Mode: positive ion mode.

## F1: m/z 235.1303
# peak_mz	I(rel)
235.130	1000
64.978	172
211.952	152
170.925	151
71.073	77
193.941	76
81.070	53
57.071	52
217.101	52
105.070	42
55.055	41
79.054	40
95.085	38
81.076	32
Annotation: Small ions: 95.085 C7H11+, 79.054 C6H7+. Retention time: 1308 s.

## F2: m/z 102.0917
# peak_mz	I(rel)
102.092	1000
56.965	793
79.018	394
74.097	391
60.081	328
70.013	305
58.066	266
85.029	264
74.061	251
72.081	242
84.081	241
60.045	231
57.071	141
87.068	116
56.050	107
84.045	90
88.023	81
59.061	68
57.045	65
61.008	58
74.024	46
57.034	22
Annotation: Ion formula probably C5H12NO+. Retention time: 1310 s.
Peak formulas, by exact mass: 56.050 = C3H6N+ loss of C2H6O; 57.071 = C4H9+ loss of CH3NO; 58.066 = C3H8N+ loss of C2H4O; 60.045 = C2H6NO+ loss of C3H6; 60.081 = C3H10N+ loss of C2H2O; 72.081 = C4H10N+ loss of CH2O; 74.061 = C3H8NO+ loss of C2H4; 74.097 = C4H12N+ loss of CO; 84.081 = C5H10N+ loss of H2O; 102.092 = C5H12NO+ (precursor)

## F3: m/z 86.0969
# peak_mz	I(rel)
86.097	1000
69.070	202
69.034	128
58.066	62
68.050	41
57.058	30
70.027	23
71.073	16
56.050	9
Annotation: Mass differences fit NH3 to 69.070, C2H4 to 58.066. Retention time: 1311 s.

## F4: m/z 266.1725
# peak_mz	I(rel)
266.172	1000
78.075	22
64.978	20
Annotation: The ion is C13H25NNaO3+. This ion alone may not settle the call. Retention time: 1313 s.

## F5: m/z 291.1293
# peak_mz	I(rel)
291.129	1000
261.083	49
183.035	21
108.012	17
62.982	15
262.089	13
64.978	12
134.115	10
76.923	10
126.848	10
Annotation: Likely Ethyltriphenylphosphonium, CC[P+](c1ccccc1)(c1ccccc1)c1ccccc1 (C20H20P, [M]+). Retention time: 1314 s.
Structure candidates for C20H20P [M]+, most likely first: Ethyltriphenylphosphonium, CC[P+](c1ccccc1)(c1ccccc1)c1ccccc1, p=0.86; other, p=0.14
Peak formulas, by exact mass: 108.012 = C6H5P+•; 183.035 = C12H8P+; 261.083 = C18H14P+ loss of C2H6; 291.129 = C20H20P+ (precursor)

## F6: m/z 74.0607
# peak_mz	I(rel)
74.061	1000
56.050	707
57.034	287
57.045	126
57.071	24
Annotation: Ion formula probably C3H8NO+. Retention time: 1314 s.
Structure candidates for C3H7NO [M+H]+, most likely first: 2-aminoprop-2-en-1-ol, C=C(N)CO, p=0.15; N-Methylacetamide, CNC(C)=O, p=0.11; Propanamide, CCC(N)=O, p=0.09; 3-aminoprop-2-en-1-ol, NC=CCO, p=0.08; Aminoacetone, CC(=O)CN, p=0.07; other, p=0.50
Peak formulas, by exact mass: 56.050 = C3H6N+ loss of H2O; 57.034 = C3H5O+ loss of NH3; 74.061 = C3H8NO+ (precursor)

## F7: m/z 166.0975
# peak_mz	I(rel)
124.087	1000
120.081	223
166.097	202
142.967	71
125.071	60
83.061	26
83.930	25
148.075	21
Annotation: C8H12N3O+; most likely C8H11N3O as [M+H]+. No structure assigned. Retention time: 1315 s.
Peak formulas, by exact mass: 124.087 = C6H10N3+ loss of C2H2O; 125.071 = C6H9N2O+ loss of C2H3N; 166.097 = C8H12N3O+ (precursor)

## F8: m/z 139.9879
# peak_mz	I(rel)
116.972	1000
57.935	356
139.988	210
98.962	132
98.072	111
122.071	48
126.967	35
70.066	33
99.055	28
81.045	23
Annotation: Reads as inorganic or metal-containing ion. This scan alone may not settle the call. Retention time: 1315 s.

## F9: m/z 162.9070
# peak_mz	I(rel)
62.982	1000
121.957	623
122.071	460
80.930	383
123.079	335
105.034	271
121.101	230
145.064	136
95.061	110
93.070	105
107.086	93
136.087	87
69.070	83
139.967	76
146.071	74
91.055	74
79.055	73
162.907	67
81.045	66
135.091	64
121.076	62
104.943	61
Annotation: Unassigned. Retention time: 1317 s.

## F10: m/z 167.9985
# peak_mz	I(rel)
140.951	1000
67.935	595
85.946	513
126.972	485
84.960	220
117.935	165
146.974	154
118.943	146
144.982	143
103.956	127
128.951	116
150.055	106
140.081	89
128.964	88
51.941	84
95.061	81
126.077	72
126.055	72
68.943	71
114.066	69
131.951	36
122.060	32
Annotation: Reads as inorganic or metal-containing ion. Retention time: 1317 s.

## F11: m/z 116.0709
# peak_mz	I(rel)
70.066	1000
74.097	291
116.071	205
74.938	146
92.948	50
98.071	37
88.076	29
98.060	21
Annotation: Likely Proline, O=C(O)C1CCCN1 (C5H9NO2, [M+H]+). Likely class: Carboxylic acids and derivatives. Retention time: 1319 s.
Structure candidates for C5H9NO2 [M+H]+, most likely first: Proline, O=C(O)C1CCCN1, p=0.81; 2-(prop-1-enylamino)acetic acid, CC=CNCC(=O)O, p=0.03; other, p=0.16
Peak formulas, by exact mass: 70.066 = C4H8N+ pyrrolinium (proline/pyrrolidine immonium); 116.071 = C5H10NO2+ (precursor)

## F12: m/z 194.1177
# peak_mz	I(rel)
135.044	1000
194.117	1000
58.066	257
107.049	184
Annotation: [M]+ of C11H16NO2; best candidate, uncertain: (4-carboxyphenyl)methyl-trimethylazanium, C[N+](C)(C)Cc1ccc(C(=O)O)cc1. Retention time: 1320 s.
Structure candidates for C11H16NO2 [M]+, most likely first: (4-carboxyphenyl)methyl-trimethylazanium, C[N+](C)(C)Cc1ccc(C(=O)O)cc1, p=0.58; (3-carboxyphenyl)methyl-trimethylazanium, C[N+](C)(C)Cc1cccc(C(=O)O)c1, p=0.06; other, p=0.36
Peak formulas, by exact mass: 58.066 = C3H8N+; 107.049 = C7H7O+ loss of C4H9NO; 135.044 = C8H7O2+ loss of C3H9N; 194.117 = C11H16NO2+ (precursor)

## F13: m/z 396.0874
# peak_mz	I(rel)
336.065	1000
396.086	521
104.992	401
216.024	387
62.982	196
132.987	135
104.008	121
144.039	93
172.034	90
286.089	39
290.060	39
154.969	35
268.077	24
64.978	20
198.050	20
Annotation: Mass differences fit C2H4O2 to 336.065, C6H12O6 to 216.024. Retention time: 1320 s.

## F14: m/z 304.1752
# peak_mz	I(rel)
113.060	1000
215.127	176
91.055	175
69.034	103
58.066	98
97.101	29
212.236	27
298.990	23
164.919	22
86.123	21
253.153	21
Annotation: Likely C=C(C)C(=O)OCCOCCOCCOC(=O)C(=C)C (C14H22O6, [M+NH4]+). Retention time: 1320 s.
Structure candidates for C14H22O6 [M+NH4]+, most likely first: C=C(C)C(=O)OCCOCCOCCOC(=O)C(=C)C, p=0.74; other, p=0.26
Peak formulas, by exact mass: 69.034 = C4H5O+ (piece *C(=O)C(=C)C); 91.055 = C7H7+; 113.060 = C6H9O2+ (piece *CCOC(=O)C(=C)C); 215.127 = C11H19O4+ loss of C3H7NO2

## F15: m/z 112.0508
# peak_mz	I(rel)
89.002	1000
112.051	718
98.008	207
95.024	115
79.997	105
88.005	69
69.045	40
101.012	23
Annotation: Ion formula probably C4H6N3O+. Much of the strong signal is not assigned to this ion. Retention time: 1321 s.

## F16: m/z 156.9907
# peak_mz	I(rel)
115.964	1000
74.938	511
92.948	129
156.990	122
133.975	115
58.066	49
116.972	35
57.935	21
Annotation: Reads as inorganic or metal-containing ion. Retention time: 1321 s.

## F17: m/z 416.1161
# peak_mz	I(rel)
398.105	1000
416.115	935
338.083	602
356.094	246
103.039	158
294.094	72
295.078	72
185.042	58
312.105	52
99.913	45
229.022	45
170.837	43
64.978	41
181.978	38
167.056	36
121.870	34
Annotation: C15H23NNaO11+; most likely C15H23NO11 as [M+Na]+. No structure assigned. Retention time: 1322 s.

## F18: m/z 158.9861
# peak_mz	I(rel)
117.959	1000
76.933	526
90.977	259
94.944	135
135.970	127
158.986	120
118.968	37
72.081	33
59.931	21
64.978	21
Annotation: Reads as inorganic or metal-containing ion. Retention time: 1322 s.

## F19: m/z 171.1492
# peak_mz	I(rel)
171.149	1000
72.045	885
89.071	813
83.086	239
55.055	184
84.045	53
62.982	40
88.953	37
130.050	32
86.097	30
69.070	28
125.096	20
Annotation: C9H19N2O+; most likely C9H18N2O as [M+H]+. No structure assigned. Retention time: 1323 s.
Structure candidates for C9H18N2O [M+H]+, most likely first: 3-Cyclohexyl-1,1-dimethylurea, CN(C)C(=O)NC1CCCCC1, p=0.35; other, p=0.65
Peak formulas, by exact mass: 55.055 = C4H7+; 72.045 = C3H6NO+ loss of C6H13N; 83.086 = C6H11+ loss of C3H8N2O; 84.045 = C4H6NO+ loss of C5H13N; 89.071 = C3H9N2O+ loss of C6H10; 171.149 = C9H19N2O+ (precursor)

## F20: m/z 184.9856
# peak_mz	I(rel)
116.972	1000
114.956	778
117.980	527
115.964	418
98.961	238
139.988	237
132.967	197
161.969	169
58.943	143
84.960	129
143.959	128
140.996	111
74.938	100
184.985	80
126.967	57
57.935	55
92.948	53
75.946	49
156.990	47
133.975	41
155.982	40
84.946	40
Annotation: Reads as inorganic or metal-containing ion. Retention time: 1324 s.

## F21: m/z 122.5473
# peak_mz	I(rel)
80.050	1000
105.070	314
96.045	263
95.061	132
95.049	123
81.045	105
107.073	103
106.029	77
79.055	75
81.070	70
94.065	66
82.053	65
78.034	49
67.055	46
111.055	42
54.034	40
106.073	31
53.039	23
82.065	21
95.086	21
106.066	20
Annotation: Unknown. Retention time: 1324 s.

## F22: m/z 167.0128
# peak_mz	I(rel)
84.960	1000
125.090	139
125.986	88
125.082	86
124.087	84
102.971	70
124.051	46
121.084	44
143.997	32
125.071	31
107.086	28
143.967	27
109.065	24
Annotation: Reads as inorganic or metal-containing ion. Retention time: 1325 s.

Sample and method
Mass spectrometer: Q Exactive Plus
Study design: Large intestine from mice infected with Trypanosoma cruzi or uninfected, treated with carnitine, benznidazole or vehicle during acute Chagas disease. The study examines metabolic effects of treatment on the tissue.
Run type: blank
Data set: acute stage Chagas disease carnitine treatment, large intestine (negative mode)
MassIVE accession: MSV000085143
